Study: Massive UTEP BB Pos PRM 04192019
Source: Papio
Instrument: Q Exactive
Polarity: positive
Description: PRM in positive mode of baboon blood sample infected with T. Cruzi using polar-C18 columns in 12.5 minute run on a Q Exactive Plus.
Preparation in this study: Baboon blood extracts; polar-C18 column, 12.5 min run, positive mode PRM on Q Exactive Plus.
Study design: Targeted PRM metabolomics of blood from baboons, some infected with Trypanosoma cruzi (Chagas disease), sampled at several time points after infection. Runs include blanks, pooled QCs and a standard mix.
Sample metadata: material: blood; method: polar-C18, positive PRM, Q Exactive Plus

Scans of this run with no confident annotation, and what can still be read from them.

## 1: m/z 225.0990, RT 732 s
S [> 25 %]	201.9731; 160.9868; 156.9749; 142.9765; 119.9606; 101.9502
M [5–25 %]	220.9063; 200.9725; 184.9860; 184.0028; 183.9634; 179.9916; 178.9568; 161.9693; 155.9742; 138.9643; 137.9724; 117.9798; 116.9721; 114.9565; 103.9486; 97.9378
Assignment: Likely inorganic or metal-containing ion.

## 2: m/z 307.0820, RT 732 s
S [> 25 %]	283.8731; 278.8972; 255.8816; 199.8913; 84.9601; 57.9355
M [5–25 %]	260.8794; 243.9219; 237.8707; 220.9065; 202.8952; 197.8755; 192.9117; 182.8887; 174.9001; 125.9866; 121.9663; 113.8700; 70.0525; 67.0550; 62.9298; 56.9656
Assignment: By mass alone: 67.0550 C5H7+. Formula: undetermined. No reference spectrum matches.

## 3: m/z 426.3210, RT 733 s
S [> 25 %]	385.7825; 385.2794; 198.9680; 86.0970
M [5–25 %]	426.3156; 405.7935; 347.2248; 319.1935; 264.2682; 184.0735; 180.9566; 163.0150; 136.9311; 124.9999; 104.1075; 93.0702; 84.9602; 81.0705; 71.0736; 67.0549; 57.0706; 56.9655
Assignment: Neutral losses: C6H10O5 to 264.2682. By mass alone: 104.1075 C5H14NO+, 93.0702 C7H9+, 86.0970 C5H12N+, 81.0705 C6H9+, 67.0549 C5H7+, 57.0706 C4H9+. Often a marker: 104.1075 (choline); isomers are possible. Formula: undetermined. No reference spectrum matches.

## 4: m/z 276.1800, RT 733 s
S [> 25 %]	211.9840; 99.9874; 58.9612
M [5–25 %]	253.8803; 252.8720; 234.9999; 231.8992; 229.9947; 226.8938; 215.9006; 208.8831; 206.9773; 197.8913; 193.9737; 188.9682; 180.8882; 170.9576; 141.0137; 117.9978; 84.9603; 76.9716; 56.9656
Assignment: Likely inorganic or metal-containing ion.

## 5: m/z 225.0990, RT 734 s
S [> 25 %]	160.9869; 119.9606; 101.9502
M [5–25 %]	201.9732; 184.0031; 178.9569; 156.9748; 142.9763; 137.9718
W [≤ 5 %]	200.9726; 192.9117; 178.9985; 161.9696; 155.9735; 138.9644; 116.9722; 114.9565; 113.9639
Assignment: Likely inorganic or metal-containing ion.

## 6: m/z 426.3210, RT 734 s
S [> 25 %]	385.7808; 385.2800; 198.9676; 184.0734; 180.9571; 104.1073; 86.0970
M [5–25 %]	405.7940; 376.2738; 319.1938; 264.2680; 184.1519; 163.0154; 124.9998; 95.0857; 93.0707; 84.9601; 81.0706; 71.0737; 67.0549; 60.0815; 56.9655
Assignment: Neutral losses: C6H10O5 to 264.2680. By mass alone: 104.1073 C5H14NO+, 95.0857 C7H11+, 93.0707 C7H9+, 86.0970 C5H12N+, 81.0706 C6H9+, 67.0549 C5H7+, 60.0815 C3H10N+. Often a marker: 104.1073 (choline); isomers are possible. Formula: undetermined. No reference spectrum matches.

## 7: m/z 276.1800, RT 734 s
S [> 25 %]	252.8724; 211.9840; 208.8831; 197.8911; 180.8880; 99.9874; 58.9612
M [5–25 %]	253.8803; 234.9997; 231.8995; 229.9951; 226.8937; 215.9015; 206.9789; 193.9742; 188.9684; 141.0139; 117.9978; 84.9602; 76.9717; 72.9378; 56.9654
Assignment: Likely inorganic or metal-containing ion.

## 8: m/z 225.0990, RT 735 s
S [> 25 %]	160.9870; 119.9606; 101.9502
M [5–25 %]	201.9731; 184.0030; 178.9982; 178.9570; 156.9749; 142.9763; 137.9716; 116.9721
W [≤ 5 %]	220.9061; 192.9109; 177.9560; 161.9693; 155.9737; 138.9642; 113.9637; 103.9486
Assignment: Likely inorganic or metal-containing ion.
